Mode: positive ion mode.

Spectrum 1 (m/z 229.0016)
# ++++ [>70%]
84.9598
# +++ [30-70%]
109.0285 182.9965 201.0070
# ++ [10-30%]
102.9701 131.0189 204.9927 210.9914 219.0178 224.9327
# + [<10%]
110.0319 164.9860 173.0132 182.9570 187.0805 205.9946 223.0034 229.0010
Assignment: Reads as calcium adduct ion (CaC7H9O6+). (p = 0.66). Retention time: 0.2 min.

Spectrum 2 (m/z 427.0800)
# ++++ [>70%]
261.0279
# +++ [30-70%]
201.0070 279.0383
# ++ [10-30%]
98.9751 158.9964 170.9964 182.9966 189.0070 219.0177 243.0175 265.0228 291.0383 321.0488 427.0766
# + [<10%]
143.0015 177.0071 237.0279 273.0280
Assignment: Ranked ion formulas (unconfirmed): C17H19N2O9S+ (score 0.81, explains 93%). The first would be C17H18N2O9S as [M+H]+. If C17H19N2O9S+: assigned ions: 273.0280 C7H13O9S+, 261.0279 C6H13O9S+, 243.0175 C6H11O8S+, 219.0177 C4H11O8S+, 201.0070 C4H9O7S+, 189.0070 C3H9O7S+, 182.9966 C4H7O6S+, 170.9964 C3H7O6S+, 158.9964 C2H7O6S+, 143.0015 C2H7O5S+, 98.9751 H3O4S+. Retention time: 0.5 min.

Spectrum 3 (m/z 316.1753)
# ++++ [>70%]
316.1752 [precursor]
# +++ [30-70%]
228.1231 [C11H18NO4+ (C4H8O2 lost)]
# ++ [10-30%]
122.0811 [C4H12NO3+]
# + [<10%]
104.0705 [C4H10NO2+] 108.0444 [C6H6NO+] 122.0605 123.0677 126.0550 182.0424 229.1266
Assignment: Tentative composition C15H26NO6+. This scan alone may not settle the call. (p = 0.79). Retention time: 0.5 min.

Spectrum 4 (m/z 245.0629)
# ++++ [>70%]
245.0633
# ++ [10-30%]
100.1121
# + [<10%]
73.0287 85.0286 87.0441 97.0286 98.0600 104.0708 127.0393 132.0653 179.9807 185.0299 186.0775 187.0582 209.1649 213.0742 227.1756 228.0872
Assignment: Tentative composition C8H14NaO7+. Another ion of the same compound would help confirm this. Retention time: 0.6 min.

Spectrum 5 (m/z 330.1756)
# ++++ [>70%]
87.0441 [C4H7O2+]
# +++ [30-70%]
89.0598 [C4H9O2+] 103.0389 [C4H7O3+]
# ++ [10-30%]
99.0440 [C5H7O2+] 122.0811 131.0702 [C6H11O3+] 133.0859 173.0786 177.1119 [C8H17O4+] 219.1225 [C10H19O5+]
# + [<10%]
73.0287 [C3H5O2+] 101.0231 [C4H5O3+] 145.0496 [C6H9O4+] 163.0970 [C7H15O4+] 175.0968 [C8H15O4+] 231.1238 [C11H19O5+ (CH9NO4 lost)] 277.1278 [C12H21O7+ (2 H2O + NH3 lost)] 295.1382 [C12H23O8+ (H2O + NH3 lost)]
Assignment: Tentative composition C12H28NO9+. (p = 0.88). Retention time: 1.3 min.

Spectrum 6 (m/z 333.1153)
# ++++ [>70%]
333.1158 [precursor]
# ++ [10-30%]
87.0442 [C4H7O2+] 275.1100 [C10H20NaO7+ (C2H2O2 lost)]
# + [<10%]
58.0656 88.0475 89.0480 89.0597 131.0702 149.0596 175.0971 [C8H15O4+] 176.1001 177.1009 217.1045 276.1136 287.1103 [C11H20NaO7+ (CH2O2 lost)] 301.0889 [C11H18NaO8+ (CH4O lost)] 301.1255 315.1050 [C12H20NaO8+ (H2O lost)]
Assignment: Tentative composition C12H22NaO9+. (p = 0.64). Retention time: 1.6 min.

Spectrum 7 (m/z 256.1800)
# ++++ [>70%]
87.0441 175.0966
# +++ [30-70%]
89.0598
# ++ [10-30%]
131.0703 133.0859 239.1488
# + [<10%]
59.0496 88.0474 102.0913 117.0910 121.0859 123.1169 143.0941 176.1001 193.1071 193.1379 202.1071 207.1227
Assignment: By mass alone: 123.1169 C9H15+. Retention time: 1.6 min.

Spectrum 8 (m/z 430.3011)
# ++++ [>70%]
89.0598 [C4H9O2+]
# +++ [30-70%]
87.0442 [C4H7O2+] 99.0441 [C5H7O2+] 133.0860
# ++ [10-30%]
59.0496 [C3H7O+] 73.0287 [C3H5O2+] 81.0700 [C6H9+] 99.0804 [C6H11O+] 103.0754 [C5H11O2+] 117.0181 [C4H5O4+] 177.1123 [C8H17O4+] 413.2759 [C19H41O9+ (NH3 lost)]
# + [<10%]
103.0389 [C4H7O3+] 113.0960 [C7H13O+] 131.0700 [C6H11O3+] 143.0943 143.1068 [C8H15O2+] 157.1223 [C9H17O2+]
Assignment: C19H44NO9+; most likely C19H40O9 as [M+NH4]+. No structure assigned. Class: Organooxygen compounds. (p = 0.85). Retention time: 2.5 min.
Chance of each structure for C19H40O9 [M+NH4]+: 0.15 CC(CO)OCC(C)OCC(C)OCCOCCOCCOCCOCCO (in silico) | 0.85 none of these

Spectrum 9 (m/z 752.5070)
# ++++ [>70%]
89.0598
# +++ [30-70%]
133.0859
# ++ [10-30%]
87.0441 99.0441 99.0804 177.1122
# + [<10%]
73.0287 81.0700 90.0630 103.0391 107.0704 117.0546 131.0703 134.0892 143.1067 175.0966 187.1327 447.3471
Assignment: Ranked ion formulas (unconfirmed): C38H75NO11P+ (score 0.28, explains 94%). By mass alone: 143.1067 C8H15O2+, 117.0546 C5H9O3+, 99.0804 C6H11O+, 99.0441 C5H7O2+, 89.0598 C4H9O2+, 87.0441 C4H7O2+, 81.0700 C6H9+, 73.0287 C3H5O2+. Retention time: 2.6 min.

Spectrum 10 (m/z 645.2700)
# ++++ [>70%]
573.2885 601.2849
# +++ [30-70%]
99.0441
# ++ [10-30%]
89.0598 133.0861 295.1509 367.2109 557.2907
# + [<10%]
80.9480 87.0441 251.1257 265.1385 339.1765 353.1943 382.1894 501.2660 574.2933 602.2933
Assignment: By mass alone: 99.0441 C5H7O2+, 89.0598 C4H9O2+, 87.0441 C4H7O2+. Retention time: 3.2 min.

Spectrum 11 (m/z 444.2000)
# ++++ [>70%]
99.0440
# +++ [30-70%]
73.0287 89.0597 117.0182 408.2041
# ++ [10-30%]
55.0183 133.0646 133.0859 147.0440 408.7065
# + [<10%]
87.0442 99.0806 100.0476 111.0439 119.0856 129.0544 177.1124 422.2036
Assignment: By mass alone: 119.0856 C9H11+, 99.0440 C5H7O2+, 89.0597 C4H9O2+, 73.0287 C3H5O2+, 55.0183 C3H3O+. Retention time: 3.3 min.

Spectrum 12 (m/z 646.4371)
# ++++ [>70%]
171.1380 [C10H19O2+ from *CCOC(=O)CCCCCCC]
# ++ [10-30%]
89.0597 [C4H9O2+ from *CCOCCO] 133.0859
# + [<10%]
57.0703 172.1414 177.1121
Assignment: Likely CCCCCCCC(=O)OCCOCCOCCOCCOCCOCCOCCOCCOCCOCCOCCO (C30H60O13, [M+NH4]+). Class: Fatty Acyls. (p = 0.73). Retention time: 3.7 min.
Chance of each structure for C30H60O13 [M+NH4]+: 0.73 CCCCCCCC(=O)OCCOCCOCCOCCOCCOCCOCCOCCOCCOCCOCCO | 0.07 CCCCC(CC)C(=O)OCCOCCOCCOCCOCCOCCOCCOCCOCCOCCOCCO | 0.20 none of these

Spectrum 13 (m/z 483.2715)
# ++++ [>70%]
311.2574 [C19H35O3+]
# ++ [10-30%]
69.0702 [C5H9+] 81.0700 [C6H9+] 83.0856 [C6H11+] 95.0855 [C7H11+] 285.2419 [C17H33O3+]
# + [<10%]
55.0547 [C4H7+] 57.0339 [C3H5O+] 57.0703 [C4H9+] 67.0546 [C5H7+] 71.0858 [C5H11+] 93.0699 [C7H9+] 97.1011 [C7H13+] 107.0855 [C8H11+] 109.1011 [C8H13+] 121.1011 [C9H13+] 135.1168 [C10H15+] 312.2605
Assignment: C22H44O9P+; most likely C22H43O9P as [M+H]+. No structure assigned. Class: Glycerophospholipids. (p = 0.91). Retention time: 4.1 min.

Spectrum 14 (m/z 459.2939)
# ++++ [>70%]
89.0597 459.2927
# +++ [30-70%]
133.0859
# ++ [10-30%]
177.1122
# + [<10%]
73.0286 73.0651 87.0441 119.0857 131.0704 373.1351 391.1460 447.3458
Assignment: Ranked ion formulas (unconfirmed): C24H43O8+ (score 0.34, explains 76%). By mass alone: 89.0597 C4H9O2+, 87.0441 C4H7O2+, 73.0286 C3H5O2+. Retention time: 4.2 min.

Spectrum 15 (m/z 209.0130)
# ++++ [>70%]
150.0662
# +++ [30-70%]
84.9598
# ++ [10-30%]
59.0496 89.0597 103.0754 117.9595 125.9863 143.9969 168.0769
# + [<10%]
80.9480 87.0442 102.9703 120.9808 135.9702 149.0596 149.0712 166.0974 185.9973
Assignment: By mass alone: 89.0597 C4H9O2+, 87.0442 C4H7O2+, 59.0496 C3H7O+. Retention time: 5.0 min.

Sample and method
Source given for the study: environmental samples
Mass spectrometer: Q Exactive
Preparation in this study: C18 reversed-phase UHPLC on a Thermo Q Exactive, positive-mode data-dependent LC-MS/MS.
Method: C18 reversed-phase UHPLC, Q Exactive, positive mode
Study: EMP 500 Metabolomics
